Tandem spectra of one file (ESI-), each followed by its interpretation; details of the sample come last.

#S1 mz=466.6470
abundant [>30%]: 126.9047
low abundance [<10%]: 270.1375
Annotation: Reads as inorganic or metal-containing ion. This scan alone may not settle the call. Estimated probability 0.78. Retention 6.9 min.

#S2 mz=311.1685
abundant [>30%]: 311.1687 [C17H27O3S- precursor]
low abundance [<10%]: 126.9054,146.8669,183.0119 [C8H7O3S-],184.0163,185.0091,240.2345
Annotation: Tentative composition C17H27O3S-. Estimated probability 0.74. Retention 6.9 min.
Candidates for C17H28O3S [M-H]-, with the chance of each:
- 4-undecan-3-ylbenzenesulfonic acid, CCCCCCCCC(CC)c1ccc(S(=O)(=O)O)cc1 (0.16)
- C11-LAS, CCCCCCC(CCCC)c1ccc(S(=O)(=O)O)cc1 (0.12)
- 4-undecylbenzenesulfonic acid, CCCCCCCCCCCc1ccc(S(=O)(=O)O)cc1 (0.12)
- 4-undecan-2-ylbenzenesulfonic acid, CCCCCCCCCC(C)c1ccc(S(=O)(=O)O)cc1 (0.04)
- none of these (0.56)

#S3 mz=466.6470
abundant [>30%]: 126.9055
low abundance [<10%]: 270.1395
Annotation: Reads as inorganic or metal-containing ion. This scan alone may not settle the call. Estimated probability 0.78. Retention 6.9 min.

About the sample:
Organism: Asparagopsis taxiformis
MS platform: Bruker timsTOF
Run details: material: gametophyte thalli; sampling year: 2021; time: Winter; extract: crude extract; site: Bat galim
Data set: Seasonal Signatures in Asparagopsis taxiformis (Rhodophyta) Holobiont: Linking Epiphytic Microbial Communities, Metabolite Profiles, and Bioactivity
